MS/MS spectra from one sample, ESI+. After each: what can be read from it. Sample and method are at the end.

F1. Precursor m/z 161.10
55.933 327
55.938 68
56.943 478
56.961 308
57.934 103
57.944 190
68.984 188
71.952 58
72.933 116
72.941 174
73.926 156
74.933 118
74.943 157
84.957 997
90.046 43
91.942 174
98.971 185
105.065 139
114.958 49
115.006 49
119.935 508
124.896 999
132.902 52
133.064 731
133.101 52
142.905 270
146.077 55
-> Likely inorganic or metal-containing ion. (p = 0.80). Observed at 0.4 min.

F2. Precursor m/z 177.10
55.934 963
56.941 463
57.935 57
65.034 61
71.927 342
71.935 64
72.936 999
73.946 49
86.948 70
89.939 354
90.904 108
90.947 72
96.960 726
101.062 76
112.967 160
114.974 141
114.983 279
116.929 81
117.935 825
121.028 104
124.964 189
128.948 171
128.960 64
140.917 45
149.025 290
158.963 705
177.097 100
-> Likely inorganic or metal-containing ion. (p = 0.80). Observed at 0.4 min.

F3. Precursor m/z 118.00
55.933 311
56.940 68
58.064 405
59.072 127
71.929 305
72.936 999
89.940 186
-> Likely inorganic or metal-containing ion. (p = 0.80). Observed at 0.4 min.

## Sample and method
Source: Mus musculus
Mass spectrometer: ABI Sciex 5600 TripleTOF
Study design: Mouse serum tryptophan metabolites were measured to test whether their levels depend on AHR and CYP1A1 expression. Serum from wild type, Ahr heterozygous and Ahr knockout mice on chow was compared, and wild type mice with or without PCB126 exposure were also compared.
Treatment: PCB126
Material: serum
Genotype: wild type
Run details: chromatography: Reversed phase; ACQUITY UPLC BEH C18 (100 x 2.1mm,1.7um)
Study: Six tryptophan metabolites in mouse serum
